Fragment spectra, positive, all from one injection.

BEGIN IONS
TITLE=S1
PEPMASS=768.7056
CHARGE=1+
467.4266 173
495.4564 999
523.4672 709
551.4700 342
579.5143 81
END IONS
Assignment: Tentative composition C47H94NO6+. Much of the strong signal is not assigned to this ion. Retention 27.0 min.

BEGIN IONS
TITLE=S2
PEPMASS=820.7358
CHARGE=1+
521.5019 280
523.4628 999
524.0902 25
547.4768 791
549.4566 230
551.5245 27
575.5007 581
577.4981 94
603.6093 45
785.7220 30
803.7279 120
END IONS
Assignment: The ion is C51H98NO6+. Retention 27.1 min.

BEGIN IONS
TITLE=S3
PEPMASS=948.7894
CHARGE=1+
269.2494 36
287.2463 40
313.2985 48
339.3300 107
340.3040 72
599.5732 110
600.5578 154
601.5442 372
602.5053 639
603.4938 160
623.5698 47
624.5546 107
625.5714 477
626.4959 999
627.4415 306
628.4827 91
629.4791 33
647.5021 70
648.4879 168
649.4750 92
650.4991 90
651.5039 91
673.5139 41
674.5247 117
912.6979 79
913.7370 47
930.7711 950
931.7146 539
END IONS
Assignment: The ion is C61H104NO6+. The selected precursor is its M+2 isotope peak. Retention 26.9 min.

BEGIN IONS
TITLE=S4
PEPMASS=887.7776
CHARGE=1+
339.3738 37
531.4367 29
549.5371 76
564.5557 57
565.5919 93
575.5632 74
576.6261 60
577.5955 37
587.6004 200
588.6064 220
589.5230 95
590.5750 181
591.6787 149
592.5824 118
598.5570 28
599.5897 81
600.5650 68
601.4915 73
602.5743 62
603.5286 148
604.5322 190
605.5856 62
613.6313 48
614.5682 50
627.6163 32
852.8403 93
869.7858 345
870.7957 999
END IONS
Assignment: The ion is C55H103N2O6+. This ion alone may not settle the call. Retention 27.1 min.

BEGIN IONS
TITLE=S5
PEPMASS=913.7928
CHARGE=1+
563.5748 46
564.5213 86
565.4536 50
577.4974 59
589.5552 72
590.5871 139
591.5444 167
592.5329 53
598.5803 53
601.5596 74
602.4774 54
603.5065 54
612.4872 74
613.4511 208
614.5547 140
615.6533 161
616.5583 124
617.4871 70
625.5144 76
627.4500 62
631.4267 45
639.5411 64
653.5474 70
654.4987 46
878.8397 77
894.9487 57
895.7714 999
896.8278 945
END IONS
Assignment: The ion is C57H105N2O6+. This ion alone may not settle the call. Retention 27.1 min.

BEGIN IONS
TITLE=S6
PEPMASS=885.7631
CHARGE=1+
339.3222 27
547.4309 26
549.5840 22
561.5920 24
562.4568 63
563.5176 72 C40H67O+
564.3900 45
565.4937 23
575.4962 23
576.5911 25
585.5596 132 C40H73O2+
586.4943 116 C38H66O4+•
587.5333 92 C34H71N2O5+
588.5041 134
589.4969 47
590.6465 31
591.6036 27
599.5808 49
600.6075 33
601.5451 162
602.5410 232
603.5429 44
604.5158 29
605.4748 49 C37H65O6+
850.7984 40
866.9192 22
867.7958 380
868.7616 999 C55H100N2O5+•
END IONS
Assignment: Tentative composition C55H101N2O6+. This ion alone may not settle the call. Retention 26.7 min.

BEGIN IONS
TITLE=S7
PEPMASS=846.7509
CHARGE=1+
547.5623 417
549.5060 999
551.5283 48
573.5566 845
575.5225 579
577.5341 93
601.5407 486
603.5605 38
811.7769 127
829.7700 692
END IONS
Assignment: The ion is C53H100NO6+. A better scan would help confirm this. Retention 27.1 min.

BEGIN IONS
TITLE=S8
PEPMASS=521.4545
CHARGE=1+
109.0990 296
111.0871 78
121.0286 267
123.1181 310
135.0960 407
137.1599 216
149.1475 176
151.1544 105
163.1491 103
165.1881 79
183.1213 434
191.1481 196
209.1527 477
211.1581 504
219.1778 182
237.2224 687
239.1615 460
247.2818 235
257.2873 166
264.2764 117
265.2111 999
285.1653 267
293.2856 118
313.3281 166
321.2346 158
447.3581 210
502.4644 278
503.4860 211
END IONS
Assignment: The ion is C33H61O4+. A better scan would help confirm this. Retention 27.0 min.

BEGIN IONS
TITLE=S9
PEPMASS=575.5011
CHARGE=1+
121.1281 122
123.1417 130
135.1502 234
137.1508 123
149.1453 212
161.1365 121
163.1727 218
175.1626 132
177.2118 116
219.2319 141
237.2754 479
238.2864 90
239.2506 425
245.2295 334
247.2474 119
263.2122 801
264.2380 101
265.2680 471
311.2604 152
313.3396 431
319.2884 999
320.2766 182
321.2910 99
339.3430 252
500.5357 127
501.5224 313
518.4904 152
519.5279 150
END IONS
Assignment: The ion is C37H67O4+. A better scan would help confirm this. Much of the strong signal is not assigned to this ion. Retention 27.1 min.

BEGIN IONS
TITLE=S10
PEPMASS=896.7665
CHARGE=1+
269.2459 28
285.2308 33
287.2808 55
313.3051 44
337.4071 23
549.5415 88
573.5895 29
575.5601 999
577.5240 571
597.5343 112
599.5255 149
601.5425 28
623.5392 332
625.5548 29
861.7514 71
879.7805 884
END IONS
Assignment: Tentative composition C57H102NO6+. Retention 27.0 min.

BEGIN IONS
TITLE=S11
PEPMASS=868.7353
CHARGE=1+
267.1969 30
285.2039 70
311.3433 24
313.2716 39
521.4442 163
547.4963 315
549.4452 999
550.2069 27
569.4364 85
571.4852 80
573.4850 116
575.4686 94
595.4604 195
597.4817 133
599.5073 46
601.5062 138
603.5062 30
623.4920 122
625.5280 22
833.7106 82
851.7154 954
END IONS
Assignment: Tentative composition C55H98NO6+. Retention 26.5 min.

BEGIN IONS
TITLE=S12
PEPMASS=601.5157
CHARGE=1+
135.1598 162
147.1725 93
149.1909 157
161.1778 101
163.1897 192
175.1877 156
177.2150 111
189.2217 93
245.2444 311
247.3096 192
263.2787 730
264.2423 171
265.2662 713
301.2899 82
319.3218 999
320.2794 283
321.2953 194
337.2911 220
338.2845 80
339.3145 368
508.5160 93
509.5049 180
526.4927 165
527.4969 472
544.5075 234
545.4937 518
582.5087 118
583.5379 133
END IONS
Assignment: Tentative composition C39H69O4+. A better scan would help confirm this. Much of the strong signal is not assigned to this ion. Retention 27.1 min.

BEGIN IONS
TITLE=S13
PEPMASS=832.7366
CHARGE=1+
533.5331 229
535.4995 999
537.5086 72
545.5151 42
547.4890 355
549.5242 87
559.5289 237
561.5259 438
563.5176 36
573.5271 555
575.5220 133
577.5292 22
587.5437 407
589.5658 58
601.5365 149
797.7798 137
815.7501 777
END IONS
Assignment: Tentative composition C52H98NO6+. Retention 26.8 min.

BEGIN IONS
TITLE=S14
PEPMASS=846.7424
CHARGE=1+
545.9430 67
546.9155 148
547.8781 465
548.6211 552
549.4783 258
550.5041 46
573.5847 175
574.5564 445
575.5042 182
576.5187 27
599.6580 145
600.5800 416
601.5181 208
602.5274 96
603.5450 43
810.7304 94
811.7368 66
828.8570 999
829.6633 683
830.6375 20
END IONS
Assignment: Tentative composition C53H98NO6+. The selected precursor is its M+2 isotope peak. Retention 26.6 min.

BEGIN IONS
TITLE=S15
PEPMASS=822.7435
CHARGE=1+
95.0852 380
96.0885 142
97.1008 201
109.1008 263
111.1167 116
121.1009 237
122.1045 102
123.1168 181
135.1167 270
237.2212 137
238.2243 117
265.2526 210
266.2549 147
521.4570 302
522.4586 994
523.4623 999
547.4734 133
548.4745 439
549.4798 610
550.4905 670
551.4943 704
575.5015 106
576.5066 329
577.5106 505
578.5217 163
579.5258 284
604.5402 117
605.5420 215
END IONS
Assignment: The ion is C51H98NO6+. The selected precursor is its M+2 isotope peak. Retention 27.0 min.

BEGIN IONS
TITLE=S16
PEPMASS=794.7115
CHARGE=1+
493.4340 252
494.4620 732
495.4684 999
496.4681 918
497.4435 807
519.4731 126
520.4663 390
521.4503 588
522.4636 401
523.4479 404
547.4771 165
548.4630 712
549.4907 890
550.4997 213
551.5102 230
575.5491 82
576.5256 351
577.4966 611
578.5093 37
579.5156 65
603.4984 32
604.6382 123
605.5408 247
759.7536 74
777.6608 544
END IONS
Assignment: Tentative composition C49H94NO6+. The selected precursor is its M+2 isotope peak. Retention 26.5 min.

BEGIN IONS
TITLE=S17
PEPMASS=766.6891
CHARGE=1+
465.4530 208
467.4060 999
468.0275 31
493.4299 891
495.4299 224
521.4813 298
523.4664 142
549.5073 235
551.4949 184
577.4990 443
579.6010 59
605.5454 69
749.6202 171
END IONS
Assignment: The ion is C47H92NO6+. Retention 26.6 min.

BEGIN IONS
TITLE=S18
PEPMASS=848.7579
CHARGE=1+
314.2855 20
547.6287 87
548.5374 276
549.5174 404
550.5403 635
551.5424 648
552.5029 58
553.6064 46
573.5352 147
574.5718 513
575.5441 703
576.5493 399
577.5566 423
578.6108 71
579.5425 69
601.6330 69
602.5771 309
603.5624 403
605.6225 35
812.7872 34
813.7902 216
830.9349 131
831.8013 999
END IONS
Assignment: Tentative composition C53H100NO6+. The selected precursor is its M+2 isotope peak. Retention 27.1 min.

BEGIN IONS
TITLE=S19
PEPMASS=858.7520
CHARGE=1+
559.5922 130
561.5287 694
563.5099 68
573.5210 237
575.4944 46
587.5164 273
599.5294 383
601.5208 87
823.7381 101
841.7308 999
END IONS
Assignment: Tentative composition C54H100NO6+. Retention 26.8 min.

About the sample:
Species: Homo sapiens
Study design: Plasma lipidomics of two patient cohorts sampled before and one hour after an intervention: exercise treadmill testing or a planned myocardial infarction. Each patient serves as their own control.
Material: plasma
Method: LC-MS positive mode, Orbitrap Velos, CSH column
Extract: modified Folch chloroform/methanol
Project: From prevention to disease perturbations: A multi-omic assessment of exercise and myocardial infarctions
